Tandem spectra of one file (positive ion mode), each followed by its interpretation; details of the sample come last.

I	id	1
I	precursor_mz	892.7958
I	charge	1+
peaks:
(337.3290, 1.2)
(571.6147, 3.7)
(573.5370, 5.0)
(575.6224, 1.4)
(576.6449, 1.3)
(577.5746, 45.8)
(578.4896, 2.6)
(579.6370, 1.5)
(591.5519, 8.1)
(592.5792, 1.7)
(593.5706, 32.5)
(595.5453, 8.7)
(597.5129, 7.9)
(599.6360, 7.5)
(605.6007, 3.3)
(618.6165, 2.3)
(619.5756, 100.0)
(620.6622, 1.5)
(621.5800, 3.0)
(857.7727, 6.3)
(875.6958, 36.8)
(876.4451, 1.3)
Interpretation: The ion is C55H106NO7+. A better scan would help confirm this. tR 67.5 min.

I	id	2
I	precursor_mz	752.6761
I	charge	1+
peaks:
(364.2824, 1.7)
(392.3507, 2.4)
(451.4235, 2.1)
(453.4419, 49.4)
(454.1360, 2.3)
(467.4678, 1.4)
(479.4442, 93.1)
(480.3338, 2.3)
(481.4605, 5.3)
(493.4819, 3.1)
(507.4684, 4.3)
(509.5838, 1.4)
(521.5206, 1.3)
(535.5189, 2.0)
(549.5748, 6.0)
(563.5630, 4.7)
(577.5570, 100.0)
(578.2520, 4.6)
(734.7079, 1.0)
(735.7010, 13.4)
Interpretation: Tentative composition C46H90NO6+. tR 67.6 min.

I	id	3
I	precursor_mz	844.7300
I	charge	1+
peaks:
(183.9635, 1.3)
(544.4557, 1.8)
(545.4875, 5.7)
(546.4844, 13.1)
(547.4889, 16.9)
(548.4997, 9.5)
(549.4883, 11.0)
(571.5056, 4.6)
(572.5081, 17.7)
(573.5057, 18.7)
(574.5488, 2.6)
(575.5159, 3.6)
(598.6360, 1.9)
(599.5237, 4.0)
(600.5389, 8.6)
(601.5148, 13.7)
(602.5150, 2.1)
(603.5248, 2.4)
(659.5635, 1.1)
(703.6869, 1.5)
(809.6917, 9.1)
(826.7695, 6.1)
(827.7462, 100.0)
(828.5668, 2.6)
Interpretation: Tentative composition C53H96NO6+. The selected precursor is its M+2 isotope peak. tR 67.7 min.

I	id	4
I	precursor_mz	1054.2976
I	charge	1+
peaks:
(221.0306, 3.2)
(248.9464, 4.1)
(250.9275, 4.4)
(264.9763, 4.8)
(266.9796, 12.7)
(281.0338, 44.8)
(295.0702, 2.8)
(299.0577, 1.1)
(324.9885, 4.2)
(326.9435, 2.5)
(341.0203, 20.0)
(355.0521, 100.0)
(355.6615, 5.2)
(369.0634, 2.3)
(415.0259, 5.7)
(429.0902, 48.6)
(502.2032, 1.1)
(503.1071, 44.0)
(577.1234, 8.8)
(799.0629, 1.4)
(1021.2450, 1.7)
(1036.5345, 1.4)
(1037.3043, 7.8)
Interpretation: Likely siloxane background ion. A better scan would help confirm this. (p = 0.93). tR 67.7 min.

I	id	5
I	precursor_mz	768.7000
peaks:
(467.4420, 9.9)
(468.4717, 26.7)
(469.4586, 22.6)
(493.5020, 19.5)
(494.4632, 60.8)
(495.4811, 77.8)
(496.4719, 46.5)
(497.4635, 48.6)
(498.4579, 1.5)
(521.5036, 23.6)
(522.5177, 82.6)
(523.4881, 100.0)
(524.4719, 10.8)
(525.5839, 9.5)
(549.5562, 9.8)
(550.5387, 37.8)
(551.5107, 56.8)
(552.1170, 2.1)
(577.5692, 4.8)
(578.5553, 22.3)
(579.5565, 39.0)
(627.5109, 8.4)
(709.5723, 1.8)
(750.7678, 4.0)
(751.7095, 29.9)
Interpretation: Tentative composition C47H92NO6+. The selected precursor is its M+2 isotope peak. tR 68.1 min.

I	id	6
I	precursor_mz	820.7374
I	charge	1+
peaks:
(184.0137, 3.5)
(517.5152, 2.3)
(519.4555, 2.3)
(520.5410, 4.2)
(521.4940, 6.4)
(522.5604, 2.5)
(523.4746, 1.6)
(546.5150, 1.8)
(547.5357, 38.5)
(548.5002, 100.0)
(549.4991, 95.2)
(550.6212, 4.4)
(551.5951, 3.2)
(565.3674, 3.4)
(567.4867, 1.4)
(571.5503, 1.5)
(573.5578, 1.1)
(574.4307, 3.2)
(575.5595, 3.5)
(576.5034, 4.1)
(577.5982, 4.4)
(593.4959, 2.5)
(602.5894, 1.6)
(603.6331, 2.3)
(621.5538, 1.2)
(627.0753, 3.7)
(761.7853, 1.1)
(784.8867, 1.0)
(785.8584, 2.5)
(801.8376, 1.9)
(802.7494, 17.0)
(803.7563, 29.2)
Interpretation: Tentative composition C51H98NO6+. tR 68.1 min.

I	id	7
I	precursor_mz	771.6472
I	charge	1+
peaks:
(93.0703, 0.8)
(95.0859, 9.7) = C7H11+
(97.1015, 4.0) = C7H13+
(107.0857, 0.7)
(109.1016, 6.8) = C8H13+
(111.1171, 2.7) = C8H15+
(121.1015, 2.6) = C9H13+
(123.1171, 4.5) = C9H15+
(135.1173, 2.6) = C10H15+
(137.1329, 2.8) = C10H17+
(149.1328, 1.5) = C11H17+
(151.1484, 1.0) = C11H19+
(155.1436, 3.0) = C10H19O+
(183.1746, 2.0) = C12H23O+
(184.0736, 1.7)
(209.1898, 0.7)
(211.2062, 3.0) = C14H27O+
(237.2214, 2.3) = C16H29O+
(239.2375, 2.3) = C16H31O+
(247.2428, 0.8)
(265.2532, 2.4) = C18H33O+
(467.4106, 11.3) = C29H55O4+
(489.3922, 6.1) = C29H54NaO4+
(493.4261, 20.7) = C31H57O4+
(495.4415, 9.5)
(515.4080, 13.1) = C31H56NaO4+
(517.4235, 5.9) = C31H58NaO4+
(521.4576, 18.3) = C33H61O4+
(523.4727, 2.7)
(543.4396, 11.5) = C33H60NaO4+
(545.4555, 1.3)
(549.4886, 8.9)
(571.4711, 5.9) = C35H64NaO4+
(577.5195, 10.3)
(599.5012, 5.9) = C37H68NaO4+ loss of C10H20O2
(771.6486, 100.0) = C47H88NaO6+ precursor
Interpretation: Likely formula C47H88O6 ([M+Na]+, ion C47H88NaO6+). Likely class: Glycerolipids. (p = 0.86). tR 68.1 min.

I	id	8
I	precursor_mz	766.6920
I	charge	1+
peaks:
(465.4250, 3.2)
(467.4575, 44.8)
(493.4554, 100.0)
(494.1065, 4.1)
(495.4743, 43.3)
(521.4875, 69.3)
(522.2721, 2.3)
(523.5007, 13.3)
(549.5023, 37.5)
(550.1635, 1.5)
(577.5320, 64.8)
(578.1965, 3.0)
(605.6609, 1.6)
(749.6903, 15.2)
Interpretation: Tentative composition C47H92NO6+. Much of the strong signal is not assigned to this ion. tR 68.2 min.

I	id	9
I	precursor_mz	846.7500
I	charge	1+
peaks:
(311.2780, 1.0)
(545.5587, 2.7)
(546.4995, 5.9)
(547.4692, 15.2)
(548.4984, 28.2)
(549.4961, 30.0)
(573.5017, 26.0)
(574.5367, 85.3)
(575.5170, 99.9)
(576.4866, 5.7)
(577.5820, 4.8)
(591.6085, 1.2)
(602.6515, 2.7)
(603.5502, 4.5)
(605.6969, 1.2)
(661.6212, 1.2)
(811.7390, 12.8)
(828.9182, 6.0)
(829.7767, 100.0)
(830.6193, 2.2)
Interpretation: Tentative composition C53H100NO6+. A better scan would help confirm this. tR 68.3 min.

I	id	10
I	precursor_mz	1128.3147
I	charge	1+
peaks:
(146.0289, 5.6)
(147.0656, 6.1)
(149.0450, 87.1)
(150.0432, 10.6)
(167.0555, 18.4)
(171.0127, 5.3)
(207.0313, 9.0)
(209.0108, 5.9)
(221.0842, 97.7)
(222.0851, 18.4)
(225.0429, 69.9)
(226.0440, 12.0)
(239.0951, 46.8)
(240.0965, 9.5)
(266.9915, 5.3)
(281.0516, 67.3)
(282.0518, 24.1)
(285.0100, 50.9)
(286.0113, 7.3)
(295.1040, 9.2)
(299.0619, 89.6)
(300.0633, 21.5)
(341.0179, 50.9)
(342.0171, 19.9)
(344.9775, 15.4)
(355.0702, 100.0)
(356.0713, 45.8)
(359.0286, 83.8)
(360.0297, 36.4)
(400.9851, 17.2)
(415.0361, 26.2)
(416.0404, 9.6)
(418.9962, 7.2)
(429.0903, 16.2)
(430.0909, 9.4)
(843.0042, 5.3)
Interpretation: Fragments with one fitting formula: 149.0450 C5H9O5+, 147.0656 C6H11O4+. tR 68.4 min.

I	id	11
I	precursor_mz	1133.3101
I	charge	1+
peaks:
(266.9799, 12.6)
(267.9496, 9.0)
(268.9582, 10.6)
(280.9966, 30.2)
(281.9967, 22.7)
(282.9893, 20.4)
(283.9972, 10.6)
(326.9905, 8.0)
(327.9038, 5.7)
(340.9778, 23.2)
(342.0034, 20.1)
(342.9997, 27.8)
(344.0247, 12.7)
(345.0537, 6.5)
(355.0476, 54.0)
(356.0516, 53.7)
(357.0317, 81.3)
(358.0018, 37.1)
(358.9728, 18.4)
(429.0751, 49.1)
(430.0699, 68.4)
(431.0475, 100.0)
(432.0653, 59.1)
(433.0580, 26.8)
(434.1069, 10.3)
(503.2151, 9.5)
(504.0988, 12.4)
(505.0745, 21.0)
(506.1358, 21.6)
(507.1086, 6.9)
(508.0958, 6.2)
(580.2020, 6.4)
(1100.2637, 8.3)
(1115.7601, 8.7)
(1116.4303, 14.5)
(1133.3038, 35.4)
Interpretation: Likely siloxane background ion. A better scan would help confirm this. (p = 0.93). tR 68.5 min.

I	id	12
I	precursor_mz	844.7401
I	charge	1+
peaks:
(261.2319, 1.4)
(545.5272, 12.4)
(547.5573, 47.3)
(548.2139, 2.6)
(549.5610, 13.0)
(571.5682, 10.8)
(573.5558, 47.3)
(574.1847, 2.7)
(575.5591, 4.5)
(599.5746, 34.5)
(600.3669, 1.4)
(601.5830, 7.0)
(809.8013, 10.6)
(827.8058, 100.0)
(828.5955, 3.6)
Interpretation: The ion is C53H98NO6+. A better scan would help confirm this. tR 68.6 min.

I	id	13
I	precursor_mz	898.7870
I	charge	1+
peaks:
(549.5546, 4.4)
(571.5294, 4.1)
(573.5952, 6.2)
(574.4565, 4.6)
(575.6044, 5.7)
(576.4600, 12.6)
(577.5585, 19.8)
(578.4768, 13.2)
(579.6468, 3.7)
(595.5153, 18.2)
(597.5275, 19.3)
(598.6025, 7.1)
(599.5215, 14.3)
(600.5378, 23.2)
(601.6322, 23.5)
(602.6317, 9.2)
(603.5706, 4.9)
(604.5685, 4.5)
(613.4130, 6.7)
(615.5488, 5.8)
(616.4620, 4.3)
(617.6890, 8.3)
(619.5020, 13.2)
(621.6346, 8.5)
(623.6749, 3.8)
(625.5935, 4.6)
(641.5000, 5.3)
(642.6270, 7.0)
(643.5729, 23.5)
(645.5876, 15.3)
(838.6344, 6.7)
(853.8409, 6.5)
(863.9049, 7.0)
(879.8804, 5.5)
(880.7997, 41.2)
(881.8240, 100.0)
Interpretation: Tentative composition C57H104NO6+. tR 68.7 min.

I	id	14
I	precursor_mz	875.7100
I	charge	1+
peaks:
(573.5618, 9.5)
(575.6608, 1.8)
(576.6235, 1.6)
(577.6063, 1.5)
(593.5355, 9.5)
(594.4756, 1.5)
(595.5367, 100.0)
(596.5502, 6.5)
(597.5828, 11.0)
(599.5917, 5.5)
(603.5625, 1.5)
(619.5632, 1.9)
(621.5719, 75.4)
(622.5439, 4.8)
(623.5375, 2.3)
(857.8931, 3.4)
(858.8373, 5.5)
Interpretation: The ion is C55H96NaO6+. A better scan would help confirm this. tR 68.7 min.

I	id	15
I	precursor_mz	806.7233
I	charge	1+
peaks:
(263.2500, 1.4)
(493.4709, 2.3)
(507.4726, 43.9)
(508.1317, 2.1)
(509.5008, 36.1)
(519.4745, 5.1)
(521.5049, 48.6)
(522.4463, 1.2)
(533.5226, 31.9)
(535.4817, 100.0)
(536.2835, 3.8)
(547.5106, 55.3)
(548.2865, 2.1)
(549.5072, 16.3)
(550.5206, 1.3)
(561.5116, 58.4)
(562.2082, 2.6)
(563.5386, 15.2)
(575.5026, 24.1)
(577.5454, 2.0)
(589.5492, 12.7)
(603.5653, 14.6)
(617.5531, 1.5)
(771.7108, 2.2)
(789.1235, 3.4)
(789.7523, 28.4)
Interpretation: Tentative composition C50H96NO6+. tR 68.7 min.

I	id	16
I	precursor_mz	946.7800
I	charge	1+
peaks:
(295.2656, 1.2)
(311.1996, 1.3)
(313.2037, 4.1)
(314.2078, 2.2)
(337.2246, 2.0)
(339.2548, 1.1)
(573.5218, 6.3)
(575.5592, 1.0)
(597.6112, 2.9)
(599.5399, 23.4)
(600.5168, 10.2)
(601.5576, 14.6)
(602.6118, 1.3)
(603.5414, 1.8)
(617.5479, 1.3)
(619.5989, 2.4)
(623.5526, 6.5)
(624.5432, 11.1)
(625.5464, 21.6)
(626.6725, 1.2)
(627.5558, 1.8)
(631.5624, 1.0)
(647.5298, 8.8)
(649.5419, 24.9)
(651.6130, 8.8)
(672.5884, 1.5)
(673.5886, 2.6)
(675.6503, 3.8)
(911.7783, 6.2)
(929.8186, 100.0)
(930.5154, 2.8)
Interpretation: Tentative composition C59H105NNaO6+. Another ion of the same compound would help confirm this. tR 68.8 min.

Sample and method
Sample origin: Mus musculus
Instrument: LTQ Orbitrap Velos
This injection: time: 2 days; material: lung; method: lipidomics LC-MS/MS positive mode, LTQ Orbitrap Velos
Study: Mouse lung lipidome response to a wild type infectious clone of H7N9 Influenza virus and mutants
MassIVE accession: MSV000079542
